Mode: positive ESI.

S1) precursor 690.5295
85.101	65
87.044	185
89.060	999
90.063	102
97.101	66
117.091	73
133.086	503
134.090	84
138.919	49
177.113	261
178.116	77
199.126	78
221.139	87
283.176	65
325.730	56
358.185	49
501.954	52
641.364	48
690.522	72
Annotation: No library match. No formula scored well. By mass alone: 133.086 C6H13O3+, 117.091 C6H13O2+, 97.101 C7H13+, 89.060 C4H9O2+, 87.044 C4H7O2+, 85.101 C6H13+. RT = 0.9 min CE 35.

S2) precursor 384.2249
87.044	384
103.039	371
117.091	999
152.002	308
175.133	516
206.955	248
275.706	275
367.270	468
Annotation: Best ion formula, uncertain: C16H34NO9+. The spectrum may be mixed. RT = 0.8 min CE 35.
Annotated peaks: 175.133 = C9H19O3+; 117.091 = C6H13O2+; 103.039 = C4H7O3+; 87.044 = C4H7O2+

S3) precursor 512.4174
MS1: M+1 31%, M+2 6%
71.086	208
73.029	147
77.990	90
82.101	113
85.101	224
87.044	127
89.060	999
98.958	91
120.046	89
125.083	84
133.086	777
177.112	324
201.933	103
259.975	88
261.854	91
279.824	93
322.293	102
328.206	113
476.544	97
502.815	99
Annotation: Tentatively Dodecylheptaglycol, CCCCCCCCCCCCOCCOCCOCCOCCOCCOCCOCCO or a related isomer (C26H54O8, [M+NH4]+). RT = 0.7 min CE 35.
Ranked candidates for C26H54O8 [M+NH4]+: Dodecylheptaglycol, CCCCCCCCCCCCOCCOCCOCCOCCOCCOCCOCCO: 0.46; other: 0.54
Annotated peaks: 177.112 = C8H17O4+; 133.086 = C6H13O3+; 89.060 = C4H9O2+; 87.044 = C4H7O2+; 85.101 = C6H13+; 73.029 = C3H5O2+; 71.086 = C5H11+

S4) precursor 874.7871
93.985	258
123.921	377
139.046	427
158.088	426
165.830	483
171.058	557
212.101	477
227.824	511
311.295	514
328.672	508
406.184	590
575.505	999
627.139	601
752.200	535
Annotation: Best ion formula, uncertain: C55H104NO6+. RT = 0.7 min CE 35.

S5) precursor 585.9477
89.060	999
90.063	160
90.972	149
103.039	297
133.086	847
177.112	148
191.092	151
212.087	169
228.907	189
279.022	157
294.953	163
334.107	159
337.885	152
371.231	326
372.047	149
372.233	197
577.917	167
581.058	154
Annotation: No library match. No formula scored well. By mass alone: 133.086 C6H13O3+, 103.039 C4H7O3+, 89.060 C4H9O2+. The spectrum may be mixed. RT = 0.8 min CE 35.

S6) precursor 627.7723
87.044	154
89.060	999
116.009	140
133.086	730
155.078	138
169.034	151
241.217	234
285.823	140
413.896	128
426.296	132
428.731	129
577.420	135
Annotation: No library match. No formula scored well. By mass alone: 133.086 C6H13O3+, 89.060 C4H9O2+, 87.044 C4H7O2+. The spectrum may be mixed. RT = 0.6 min CE 35.

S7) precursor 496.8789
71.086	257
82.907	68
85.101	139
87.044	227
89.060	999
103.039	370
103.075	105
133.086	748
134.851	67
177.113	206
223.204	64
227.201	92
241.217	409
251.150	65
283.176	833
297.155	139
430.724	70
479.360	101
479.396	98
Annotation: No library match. No formula scored well. By mass alone: 133.086 C6H13O3+, 103.075 C5H11O2+, 103.039 C4H7O3+, 89.060 C4H9O2+, 87.044 C4H7O2+, 85.101 C6H13+, 71.086 C5H11+. RT = 0.8 min CE 35.

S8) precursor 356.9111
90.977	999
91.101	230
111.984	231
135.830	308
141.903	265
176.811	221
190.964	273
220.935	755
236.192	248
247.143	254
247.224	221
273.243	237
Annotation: Reads as inorganic or metal-containing ion. RT = 0.9 min CE 35.

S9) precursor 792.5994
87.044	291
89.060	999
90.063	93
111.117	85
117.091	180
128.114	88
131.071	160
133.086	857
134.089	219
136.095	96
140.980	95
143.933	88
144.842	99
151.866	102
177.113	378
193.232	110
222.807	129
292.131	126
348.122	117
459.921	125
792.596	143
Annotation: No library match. No formula scored well. By mass alone: 133.086 C6H13O3+, 131.071 C6H11O3+, 117.091 C6H13O2+, 111.117 C8H15+, 89.060 C4H9O2+, 87.044 C4H7O2+. The spectrum may be mixed. RT = 0.9 min CE 35.

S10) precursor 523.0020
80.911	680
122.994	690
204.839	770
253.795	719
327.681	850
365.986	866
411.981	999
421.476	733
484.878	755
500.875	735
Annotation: Reads as inorganic or metal-containing ion. RT = 0.8 min CE 35.

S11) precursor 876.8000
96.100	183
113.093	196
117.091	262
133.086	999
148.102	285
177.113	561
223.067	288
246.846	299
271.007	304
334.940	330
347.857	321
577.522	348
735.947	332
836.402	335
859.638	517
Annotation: Composition C55H106NO6+; not identified further. A better scan would help confirm this. RT = 0.7 min CE 35.

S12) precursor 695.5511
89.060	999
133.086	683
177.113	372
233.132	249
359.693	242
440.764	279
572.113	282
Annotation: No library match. No formula scored well. By mass alone: 133.086 C6H13O3+, 89.060 C4H9O2+. RT = 0.8 min CE 35.

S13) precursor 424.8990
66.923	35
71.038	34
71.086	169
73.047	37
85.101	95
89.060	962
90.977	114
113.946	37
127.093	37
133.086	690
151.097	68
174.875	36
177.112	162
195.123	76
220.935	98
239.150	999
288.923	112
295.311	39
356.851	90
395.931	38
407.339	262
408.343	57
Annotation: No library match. No formula scored well. By mass alone: 151.097 C6H15O4+, 133.086 C6H13O3+, 89.060 C4H9O2+, 85.101 C6H13+, 71.086 C5H11+. The spectrum may be mixed. RT = 0.9 min CE 35.

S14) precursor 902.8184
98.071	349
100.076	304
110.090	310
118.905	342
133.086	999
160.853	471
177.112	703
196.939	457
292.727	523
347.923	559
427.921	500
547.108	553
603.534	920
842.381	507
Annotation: Composition C57H108NO6+; not identified further. Much of the strong signal is not assigned to this ion. RT = 0.8 min CE 35.

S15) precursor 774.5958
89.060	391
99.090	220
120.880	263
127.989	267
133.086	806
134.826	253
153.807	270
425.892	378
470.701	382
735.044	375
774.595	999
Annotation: Best ion formula, uncertain: C39H84NO13+. RT = 0.8 min CE 35.

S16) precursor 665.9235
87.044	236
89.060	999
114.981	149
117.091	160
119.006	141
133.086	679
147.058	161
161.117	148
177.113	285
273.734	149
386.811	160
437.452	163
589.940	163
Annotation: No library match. No formula scored well. By mass alone: 133.086 C6H13O3+, 117.091 C6H13O2+, 89.060 C4H9O2+, 87.044 C4H7O2+. The spectrum may be mixed. RT = 0.8 min CE 35.

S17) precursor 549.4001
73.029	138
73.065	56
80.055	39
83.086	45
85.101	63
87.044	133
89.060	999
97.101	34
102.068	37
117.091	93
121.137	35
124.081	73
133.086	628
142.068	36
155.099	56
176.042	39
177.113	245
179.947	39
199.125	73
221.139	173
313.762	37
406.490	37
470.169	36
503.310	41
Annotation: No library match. Tentative formulas, best first: C29H57O9+ (70% of fragment height). By mass alone: 133.086 C6H13O3+, 117.091 C6H13O2+, 89.060 C4H9O2+, 87.044 C4H7O2+, 85.101 C6H13+, 73.065 C4H9O+, 73.029 C3H5O2+. RT = 0.8 min CE 35.

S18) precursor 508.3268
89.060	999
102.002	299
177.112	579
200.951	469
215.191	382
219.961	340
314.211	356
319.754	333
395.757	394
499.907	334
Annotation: Best ion formula, uncertain: C28H46NO7+. A better scan would help confirm this. Much of the strong signal is not assigned to this ion. RT = 0.7 min CE 35.

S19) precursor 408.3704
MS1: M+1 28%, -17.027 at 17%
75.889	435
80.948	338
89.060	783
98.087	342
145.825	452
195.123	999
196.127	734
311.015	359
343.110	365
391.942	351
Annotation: Best ion formula, uncertain: C22H50NO5+. A better scan would help confirm this. Much of the strong signal is not assigned to this ion. RT = 0.6 min CE 35.

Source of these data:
Species: Homo sapiens
MS platform: Obitrap ID-X Tribrid
Decomposition stage: Fresh
Clinical group: deceased body donor
Method: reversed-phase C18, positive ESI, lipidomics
Material: tibial bone
Time: 2-10 days (fresh, pre-placement)
Project: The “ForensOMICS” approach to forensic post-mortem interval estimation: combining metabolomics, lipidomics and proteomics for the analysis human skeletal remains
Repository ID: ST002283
